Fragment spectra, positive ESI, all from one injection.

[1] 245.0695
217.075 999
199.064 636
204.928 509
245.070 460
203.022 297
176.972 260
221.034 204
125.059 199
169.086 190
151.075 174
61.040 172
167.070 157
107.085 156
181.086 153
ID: Likely metal adduct ion. A better scan would help confirm this. Retention 0.8 min.

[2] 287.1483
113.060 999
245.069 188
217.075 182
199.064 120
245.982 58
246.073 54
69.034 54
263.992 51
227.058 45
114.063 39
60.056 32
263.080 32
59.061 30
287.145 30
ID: Likely C=C(C)C(=O)OCCOCCOCCOC(=O)C(=C)C (C14H22O6, [M+H]+). Retention 0.8 min.
Ranked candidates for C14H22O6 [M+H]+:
C=C(C)C(=O)OCCOCCOCCOC(=O)C(=C)C 0.74
other 0.26
Fragment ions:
69.034 = C4H5O+ from *C(=O)C(=C)C
113.060 = C6H9O2+ from *CCOC(=O)C(=C)C
287.145 = C14H23O6+ (precursor)

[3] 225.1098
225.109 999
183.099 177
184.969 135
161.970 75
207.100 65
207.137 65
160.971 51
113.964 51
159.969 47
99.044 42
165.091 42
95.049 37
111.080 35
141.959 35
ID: Best ion formula, uncertain: C10H18NaO4+. A better scan would help confirm this. Retention 0.8 min.
Fragment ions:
95.049 = C6H7O+
99.044 = C5H7O2+
111.080 = C7H11O+
165.091 = C10H13O2+ (H5NaO2 lost)
183.099 = C8H16NaO3+ (C2H2O lost)
207.100 = C10H16NaO3+ (H2O lost)
225.109 = C10H18NaO4+ (precursor)

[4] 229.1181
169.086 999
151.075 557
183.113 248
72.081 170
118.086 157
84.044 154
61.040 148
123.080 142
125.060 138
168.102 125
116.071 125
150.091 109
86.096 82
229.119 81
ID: Tentatively Pyroglutamylvaline, CC(C)C(NC(=O)C1CCC(=O)N1)C(=O)O or a related isomer (C10H16N2O4, [M+H]+). Retention 0.8 min.
Fragment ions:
72.081 = C4H10N+
84.044 = C4H6NO+
86.096 = C5H12N+
116.071 = C5H10NO2+
118.086 = C5H12NO2+
123.080 = C8H11O+
125.060 = C7H9O2+
150.091 = C9H12NO+ (CH5NO3 lost)
151.075 = C9H11O2+ (CH6N2O2 lost)
168.102 = C9H14NO2+ (CH3NO2 lost)
169.086 = C9H13O3+ (CH4N2O lost)
183.113 = C9H15N2O2+ (CH2O2 lost)
229.119 = C10H17N2O4+ (precursor)

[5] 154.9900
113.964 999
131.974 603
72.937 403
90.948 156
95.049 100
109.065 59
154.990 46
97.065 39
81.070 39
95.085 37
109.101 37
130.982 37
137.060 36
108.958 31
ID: Likely inorganic or metal-containing ion. Retention 0.8 min.

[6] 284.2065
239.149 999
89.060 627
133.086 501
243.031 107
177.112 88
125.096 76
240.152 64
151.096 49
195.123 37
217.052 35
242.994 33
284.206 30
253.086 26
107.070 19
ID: Tentatively 3,6,9,12,15-Pentaoxaheptadecan-1-ol, CCOCCOCCOCCOCCOCCO (C12H26O6, [M+NH4]+). Likely class: Organooxygen compounds. Retention 0.8 min.
Ranked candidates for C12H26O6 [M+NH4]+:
3,6,9,12,15-Pentaoxaheptadecan-1-ol, CCOCCOCCOCCOCCOCCO 0.54
other 0.46
Fragment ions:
89.060 = C4H9O2+
125.096 = C8H13O+
133.086 = C6H13O3+
151.096 = C6H15O4+
239.149 = C10H23O6+ (C2H7N lost)
284.206 = C12H30NO6+ (precursor)

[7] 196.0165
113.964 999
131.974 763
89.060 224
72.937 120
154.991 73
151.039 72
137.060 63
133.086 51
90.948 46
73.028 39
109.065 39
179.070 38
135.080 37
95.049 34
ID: Reads as iron adduct ion (FeC6H10N3O+). Retention 0.8 min.

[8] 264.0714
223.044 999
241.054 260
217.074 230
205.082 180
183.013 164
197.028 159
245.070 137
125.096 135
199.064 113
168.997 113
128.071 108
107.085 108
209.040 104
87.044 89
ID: Best ion formula, uncertain: C9H14NO8+. A better scan would help confirm this. Retention 0.9 min.
Fragment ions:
87.044 = C4H7O2+
128.071 = C6H10NO2+
168.997 = C3H5O8+ (C6H9N lost)
183.013 = C4H7O8+ (C5H7N lost)
197.028 = C5H9O8+ (C4H5N lost)
223.044 = C7H11O8+ (C2H3N lost)

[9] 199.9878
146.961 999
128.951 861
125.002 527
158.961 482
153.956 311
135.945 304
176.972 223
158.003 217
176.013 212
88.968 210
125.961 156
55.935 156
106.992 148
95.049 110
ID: Reads as iron adduct ion (FeC5H8N2O3+). Retention 0.9 min.

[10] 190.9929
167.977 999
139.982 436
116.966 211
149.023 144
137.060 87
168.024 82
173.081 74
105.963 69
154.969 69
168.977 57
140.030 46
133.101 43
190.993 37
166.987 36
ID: Likely inorganic or metal-containing ion. Retention 0.9 min.

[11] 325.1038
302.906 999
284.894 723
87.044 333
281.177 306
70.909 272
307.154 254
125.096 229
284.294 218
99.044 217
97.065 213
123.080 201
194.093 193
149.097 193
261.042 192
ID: Fragments with one fitting formula: 125.096 C8H13O+, 123.080 C8H11O+, 99.044 C5H7O2+, 97.065 C6H9O+, 87.044 C4H7O2+. No confident formula. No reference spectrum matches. Retention 0.9 min.

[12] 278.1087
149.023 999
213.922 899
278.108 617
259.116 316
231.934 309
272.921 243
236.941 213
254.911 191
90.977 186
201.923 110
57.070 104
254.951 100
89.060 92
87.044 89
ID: Fragments with one fitting formula: 57.070 C4H9+. No confident formula. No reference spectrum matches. Retention 0.9 min.

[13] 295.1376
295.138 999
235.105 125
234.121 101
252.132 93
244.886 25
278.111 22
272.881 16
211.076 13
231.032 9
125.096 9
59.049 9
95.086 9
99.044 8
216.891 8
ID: Best ion formula, uncertain: C11H20N4NaO4+. Retention 0.9 min.
Fragment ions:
59.049 = C3H7O+
95.086 = C7H11+
99.044 = C5H7O2+
125.096 = C8H13O+
234.121 = C10H17N3NaO2+ (CH3NO2 lost)
235.105 = C10H16N2NaO3+ (CH4N2O lost)
252.132 = C10H19N3NaO3+ (HNCO lost)
278.111 = C11H17N3NaO4+ (NH3 lost)
295.138 = C11H20N4NaO4+ (precursor)

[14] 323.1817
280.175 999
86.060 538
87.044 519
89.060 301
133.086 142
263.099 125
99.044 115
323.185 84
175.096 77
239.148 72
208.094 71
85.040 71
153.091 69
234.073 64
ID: Neutral losses: HNCO to 280.175. Fragments with one fitting formula: 153.091 C9H13O2+, 133.086 C6H13O3+, 99.044 C5H7O2+, 89.060 C4H9O2+, 87.044 C4H7O2+, 86.060 C4H8NO+, 85.040 C3H5N2O+. Possible markers: 89.060 (polyethylene glycol unit). No confident formula. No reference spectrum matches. Retention 1.0 min.

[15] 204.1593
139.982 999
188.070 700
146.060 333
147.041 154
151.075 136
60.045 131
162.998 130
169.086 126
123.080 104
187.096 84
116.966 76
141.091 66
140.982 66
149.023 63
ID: Best ion formula, uncertain: C10H22NO3+. A better scan would help confirm this. Some main peaks are unassigned, so the spectrum may be mixed. Retention 1.0 min.

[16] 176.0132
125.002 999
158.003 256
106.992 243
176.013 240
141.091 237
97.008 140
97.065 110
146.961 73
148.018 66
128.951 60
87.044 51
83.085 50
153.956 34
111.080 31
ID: Neutral losses: H2O to 158.003. No confident formula. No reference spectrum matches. Retention 1.0 min.

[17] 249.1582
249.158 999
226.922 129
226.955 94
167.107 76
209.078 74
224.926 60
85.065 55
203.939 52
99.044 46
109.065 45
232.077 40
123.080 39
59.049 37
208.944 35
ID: Fragments with one fitting formula: 167.107 C10H15O2+, 123.080 C8H11O+, 109.065 C7H9O+, 99.044 C5H7O2+, 85.065 C5H9O+, 59.049 C3H7O+. No confident formula. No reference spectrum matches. Retention 1.0 min.

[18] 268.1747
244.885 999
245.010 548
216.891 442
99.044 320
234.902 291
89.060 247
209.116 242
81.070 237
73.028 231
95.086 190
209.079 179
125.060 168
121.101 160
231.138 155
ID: Best ion formula, uncertain: C11H26NO6+. A better scan would help confirm this. Retention 1.0 min.

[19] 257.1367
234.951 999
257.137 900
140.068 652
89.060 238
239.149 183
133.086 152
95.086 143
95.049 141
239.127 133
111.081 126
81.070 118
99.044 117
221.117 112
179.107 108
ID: Neutral losses: H2O to 239.127. Fragments with one fitting formula: 133.086 C6H13O3+, 111.081 C7H11O+, 99.044 C5H7O2+, 95.086 C7H11+, 95.049 C6H7O+, 89.060 C4H9O2+, 81.070 C6H9+. Possible markers: 133.086 (polyethylene glycol unit), 89.060 (polyethylene glycol unit). No confident formula. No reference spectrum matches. Retention 1.1 min.

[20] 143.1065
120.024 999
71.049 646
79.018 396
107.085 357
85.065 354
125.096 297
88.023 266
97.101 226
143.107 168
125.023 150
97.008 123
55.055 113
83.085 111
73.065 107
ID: The ion is C8H15O2+. Retention 1.1 min.
Fragment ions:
55.055 = C4H7+ (C4H8O2 lost)
71.049 = C4H7O+ (C4H8O lost)
73.065 = C4H9O+ (C4H6O lost)
83.085 = C6H11+ (C2H4O2 lost)
85.065 = C5H9O+ (C3H6O lost)
97.101 = C7H13+ (CH2O2 lost)
107.085 = C8H11+ (2 H2O lost)
125.096 = C8H13O+ (H2O lost)
143.107 = C8H15O2+ (precursor)

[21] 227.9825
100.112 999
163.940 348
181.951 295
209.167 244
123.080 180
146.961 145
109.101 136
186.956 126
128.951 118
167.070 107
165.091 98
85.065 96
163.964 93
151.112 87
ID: Reads as iron adduct ion (FeC6H8N2O4+). Retention 1.1 min.

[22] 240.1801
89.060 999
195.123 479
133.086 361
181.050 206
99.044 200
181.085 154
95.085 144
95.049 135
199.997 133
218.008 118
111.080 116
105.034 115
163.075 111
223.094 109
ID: C10H26NO5+; most likely C10H22O5 as [M+NH4]+. No structure assigned. A better scan would help confirm this. Retention 1.1 min.
Fragment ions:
89.060 = C4H9O2+
95.049 = C6H7O+
95.085 = C7H11+
99.044 = C5H7O2+
111.080 = C7H11O+
195.123 = C8H19O5+ (C2H7N lost)

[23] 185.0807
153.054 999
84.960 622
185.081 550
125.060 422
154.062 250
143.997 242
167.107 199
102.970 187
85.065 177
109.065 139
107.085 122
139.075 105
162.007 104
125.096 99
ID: C9H13O4+; most likely C9H12O4 as [M+H]+. No structure assigned. Retention 1.1 min.
Fragment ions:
85.065 = C5H9O+
107.085 = C8H11+ (CH2O4 lost)
109.065 = C7H9O+ (C2H4O3 lost)
125.060 = C7H9O2+ (C2H4O2 lost)
139.075 = C8H11O2+ (CH2O2 lost)
153.054 = C8H9O3+ (CH4O lost)
154.062 = C8H10O3+•
185.081 = C9H13O4+ (precursor)

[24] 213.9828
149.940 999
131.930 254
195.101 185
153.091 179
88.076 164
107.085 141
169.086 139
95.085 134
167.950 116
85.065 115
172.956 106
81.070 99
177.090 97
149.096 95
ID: No confident formula. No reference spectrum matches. Retention 1.1 min.

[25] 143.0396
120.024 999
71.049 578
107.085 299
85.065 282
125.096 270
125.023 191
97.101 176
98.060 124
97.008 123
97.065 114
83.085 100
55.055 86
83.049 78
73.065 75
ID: Fragments with one fitting formula: 98.060 C5H8NO+, 97.065 C6H9O+, 83.049 C5H7O+, 71.049 C4H7O+. No confident formula. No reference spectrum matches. Retention 1.1 min.

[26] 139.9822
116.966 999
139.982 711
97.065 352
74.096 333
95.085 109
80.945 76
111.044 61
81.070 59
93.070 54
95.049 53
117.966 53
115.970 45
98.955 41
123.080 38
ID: No confident formula. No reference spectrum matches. Retention 1.1 min.

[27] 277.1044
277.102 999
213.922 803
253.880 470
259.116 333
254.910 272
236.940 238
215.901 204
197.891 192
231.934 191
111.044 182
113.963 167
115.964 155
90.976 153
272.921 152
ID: Fragments with one fitting formula: 111.044 C6H7O2+. No confident formula. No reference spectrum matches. Retention 1.1 min.

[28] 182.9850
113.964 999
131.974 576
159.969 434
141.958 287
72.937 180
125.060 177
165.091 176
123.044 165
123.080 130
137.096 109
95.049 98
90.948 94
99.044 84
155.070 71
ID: Reads as iron adduct ion (FeC5H7N2O2+). A better scan would help confirm this. Retention 1.1 min.

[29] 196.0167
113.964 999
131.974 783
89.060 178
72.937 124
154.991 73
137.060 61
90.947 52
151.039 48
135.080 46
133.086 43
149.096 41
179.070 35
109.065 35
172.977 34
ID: Reads as iron adduct ion (FeC6H10N3O+). Retention 1.2 min.

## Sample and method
Source given for the study: built environment
Acquired on: Q Exactive
Setting: office building
Surface location: elevator_callButton
Material: metal surface swab
Method: C18 positive ESI Q Exactive Plus
Extract: 50% ethanol
Project: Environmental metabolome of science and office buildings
